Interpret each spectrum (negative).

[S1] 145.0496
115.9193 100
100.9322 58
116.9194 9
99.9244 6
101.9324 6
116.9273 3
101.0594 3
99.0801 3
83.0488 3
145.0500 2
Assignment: Reads as inorganic or metal-containing ion. The spectrum may be mixed. tR 1.5 min. CE 21.5.

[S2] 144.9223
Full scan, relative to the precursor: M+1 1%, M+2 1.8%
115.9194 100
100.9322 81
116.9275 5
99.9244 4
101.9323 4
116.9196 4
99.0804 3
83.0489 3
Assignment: Reads as inorganic or metal-containing ion. tR 1.5 min. CE 21.5.

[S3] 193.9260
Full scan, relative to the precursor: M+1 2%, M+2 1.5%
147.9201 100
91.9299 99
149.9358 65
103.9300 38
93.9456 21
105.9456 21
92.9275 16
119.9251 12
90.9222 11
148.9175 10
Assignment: Reads as inorganic or metal-containing ion. tR 1.5 min. CE 21.5.

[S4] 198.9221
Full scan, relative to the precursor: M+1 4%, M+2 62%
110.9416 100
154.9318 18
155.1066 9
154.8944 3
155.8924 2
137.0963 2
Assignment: Reads as inorganic or metal-containing ion. tR 1.5 min. CE 21.5.

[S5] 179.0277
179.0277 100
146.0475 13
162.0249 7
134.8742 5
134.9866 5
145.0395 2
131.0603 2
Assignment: No formula scored well. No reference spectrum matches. The spectrum may be mixed. tR 1.5 min. CE 21.5.

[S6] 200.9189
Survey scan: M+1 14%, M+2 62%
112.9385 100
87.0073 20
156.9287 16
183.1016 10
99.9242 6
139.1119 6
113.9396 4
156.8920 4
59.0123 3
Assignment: Reads as inorganic or metal-containing ion. tR 1.5 min. CE 21.5.

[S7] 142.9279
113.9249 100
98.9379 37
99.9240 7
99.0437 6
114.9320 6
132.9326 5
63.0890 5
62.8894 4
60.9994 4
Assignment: Reads as inorganic or metal-containing ion. tR 1.5 min. CE 21.5.

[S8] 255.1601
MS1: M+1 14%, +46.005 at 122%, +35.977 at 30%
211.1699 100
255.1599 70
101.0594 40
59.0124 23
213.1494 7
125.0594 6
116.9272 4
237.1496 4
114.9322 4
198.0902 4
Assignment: Likely formula C14H24O4 ([M-H]-, ion C14H23O4-). tR 1.5 min. CE 21.5.
Fragment ions: 211.1699 = C13H23O2- (CO2 lost); 213.1494 = C12H21O3- (C2H2O lost); 237.1496 = C14H21O3- (H2O lost); 255.1599 = C14H23O4- precursor

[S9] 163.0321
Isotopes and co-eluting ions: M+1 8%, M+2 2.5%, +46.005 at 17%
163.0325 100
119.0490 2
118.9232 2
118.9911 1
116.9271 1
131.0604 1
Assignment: Reads as inorganic or metal-containing ion. This scan alone may not settle the call. tR 1.5 min. CE 21.5.

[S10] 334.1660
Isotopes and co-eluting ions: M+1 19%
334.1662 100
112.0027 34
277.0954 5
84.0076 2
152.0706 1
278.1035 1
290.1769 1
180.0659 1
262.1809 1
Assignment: Tentative composition C18H24NO5-. tR 1.5 min. CE 21.5.

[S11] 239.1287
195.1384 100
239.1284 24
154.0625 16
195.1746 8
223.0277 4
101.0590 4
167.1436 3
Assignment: Likely formula C13H20O4 ([M-H]-, ion C13H19O4-). This scan alone may not settle the call. The spectrum may be mixed. tR 1.5 min. CE 21.5.
Fragment ions: 195.1384 = C12H19O2- (CO2 lost); 239.1284 = C13H19O4- precursor

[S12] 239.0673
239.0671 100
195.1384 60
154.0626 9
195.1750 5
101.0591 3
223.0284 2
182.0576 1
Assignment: The ion is C10H11N2O5-. This scan alone may not settle the call. The spectrum may be mixed. tR 1.5 min. CE 21.5.

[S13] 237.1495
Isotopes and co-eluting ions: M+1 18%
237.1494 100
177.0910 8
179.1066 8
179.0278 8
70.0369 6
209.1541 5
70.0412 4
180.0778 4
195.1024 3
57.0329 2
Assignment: The ion is C14H21O3-. This scan alone may not settle the call. tR 1.6 min. CE 21.5.

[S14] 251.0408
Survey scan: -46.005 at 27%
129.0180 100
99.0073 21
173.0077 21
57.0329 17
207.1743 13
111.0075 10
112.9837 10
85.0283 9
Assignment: The ion is C8H11O9-. tR 1.6 min. CE 21.5.

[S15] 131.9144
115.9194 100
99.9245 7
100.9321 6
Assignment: Reads as inorganic or metal-containing ion. This scan alone may not settle the call. tR 1.6 min. CE 21.5.

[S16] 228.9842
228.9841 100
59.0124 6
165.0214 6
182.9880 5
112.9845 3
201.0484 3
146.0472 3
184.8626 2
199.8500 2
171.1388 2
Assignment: No formula scored well. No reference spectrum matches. tR 1.6 min. CE 21.5.

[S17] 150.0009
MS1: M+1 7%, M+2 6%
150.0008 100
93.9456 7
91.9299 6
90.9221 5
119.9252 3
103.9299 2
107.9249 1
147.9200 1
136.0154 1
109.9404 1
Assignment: Reads as inorganic or metal-containing ion. tR 1.6 min. CE 21.5.

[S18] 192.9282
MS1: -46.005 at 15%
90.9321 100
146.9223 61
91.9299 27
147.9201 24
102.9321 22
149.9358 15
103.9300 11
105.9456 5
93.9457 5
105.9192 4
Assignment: Reads as inorganic or metal-containing ion. tR 1.6 min. CE 21.5.

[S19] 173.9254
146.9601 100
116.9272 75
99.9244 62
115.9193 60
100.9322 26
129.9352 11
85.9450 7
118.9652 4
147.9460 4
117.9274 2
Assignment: Reads as inorganic or metal-containing ion. tR 1.6 min. CE 21.5.

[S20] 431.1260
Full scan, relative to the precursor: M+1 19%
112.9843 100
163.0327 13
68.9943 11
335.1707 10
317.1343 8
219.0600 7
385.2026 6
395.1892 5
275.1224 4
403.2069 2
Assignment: Tentative composition C19H22F3N2O4S-. Another ion of the same compound would help confirm this. tR 1.6 min. CE 21.5.

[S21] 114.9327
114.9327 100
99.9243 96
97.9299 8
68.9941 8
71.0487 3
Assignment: Reads as inorganic or metal-containing ion. This scan alone may not settle the call. tR 1.6 min. CE 21.5.

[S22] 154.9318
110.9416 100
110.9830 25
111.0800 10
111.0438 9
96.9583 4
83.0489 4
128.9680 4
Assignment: Reads as inorganic or metal-containing ion. tR 1.6 min. CE 21.5.

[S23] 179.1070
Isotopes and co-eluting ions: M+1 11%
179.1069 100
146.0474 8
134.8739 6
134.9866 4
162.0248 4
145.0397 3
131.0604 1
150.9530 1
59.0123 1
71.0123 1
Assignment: Reads as inorganic or metal-containing ion. This scan alone may not settle the call. tR 1.6 min. CE 21.5.

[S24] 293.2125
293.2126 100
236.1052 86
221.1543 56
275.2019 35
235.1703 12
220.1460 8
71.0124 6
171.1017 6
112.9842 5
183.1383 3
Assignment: Likely formula C18H30O3 ([M-H]-, ion C18H29O3-). The spectrum may be mixed. tR 1.6 min. CE 21.5.
Fragment ions: 171.1017 = C9H15O3- (C9H14 lost); 221.1543 = C14H21O2- (C4H8O lost); 235.1703 = C15H23O2- (C3H6O lost); 275.2019 = C18H27O2- (H2O lost); 293.2126 = C18H29O3- precursor

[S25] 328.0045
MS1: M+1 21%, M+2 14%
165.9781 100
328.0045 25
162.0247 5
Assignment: Reads as inorganic or metal-containing ion. tR 1.6 min. CE 21.5.

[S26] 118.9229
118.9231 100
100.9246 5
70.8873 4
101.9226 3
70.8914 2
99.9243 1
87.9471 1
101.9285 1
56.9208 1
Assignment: Reads as inorganic or metal-containing ion. tR 1.6 min. CE 21.5.

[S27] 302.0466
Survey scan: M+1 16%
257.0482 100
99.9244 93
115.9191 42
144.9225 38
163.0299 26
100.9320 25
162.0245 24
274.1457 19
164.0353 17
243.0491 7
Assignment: Reads as inorganic or metal-containing ion. tR 1.6 min. CE 21.5.

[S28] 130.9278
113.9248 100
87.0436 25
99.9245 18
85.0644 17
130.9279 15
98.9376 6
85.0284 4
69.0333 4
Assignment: Reads as inorganic or metal-containing ion. The spectrum may be mixed. tR 1.6 min. CE 21.5.

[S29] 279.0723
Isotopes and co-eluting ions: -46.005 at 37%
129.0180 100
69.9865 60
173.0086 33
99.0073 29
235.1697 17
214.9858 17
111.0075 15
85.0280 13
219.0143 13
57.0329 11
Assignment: The ion is C10H15O9-. tR 1.6 min. CE 21.5.

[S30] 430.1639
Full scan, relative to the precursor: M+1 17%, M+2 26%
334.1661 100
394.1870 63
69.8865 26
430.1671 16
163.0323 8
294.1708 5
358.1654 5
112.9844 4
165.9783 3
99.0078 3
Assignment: Tentative composition C20H29ClNO7-. Another ion of the same compound would help confirm this. tR 1.6 min. CE 21.5.
Fragment ions: 163.0323 = C10H8Cl-; 294.1708 = C16H24NO4- (C4H5ClO3 lost); 334.1661 = C18H24NO5- (C2H5ClO2 lost); 358.1654 = C20H24NO5- (H5ClO2 lost); 394.1870 = C20H28NO7- (HCl lost); 430.1671 = C20H29ClNO7- precursor

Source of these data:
Organism or sample type: Solanum lycopersicum
Acquired on: Thermo Q Exactive Plus Orbitrap
Sample: material: roots; extract: isopropanol/chloroform/methanol lipid extraction; treatment: control (no waterlogging); strain: Moneymaker; method: C30 reversed phase, negative mode; chromatography: Reversed phase; Thermo Accucore C30 (150 x 2.1mm,2.6um)
Data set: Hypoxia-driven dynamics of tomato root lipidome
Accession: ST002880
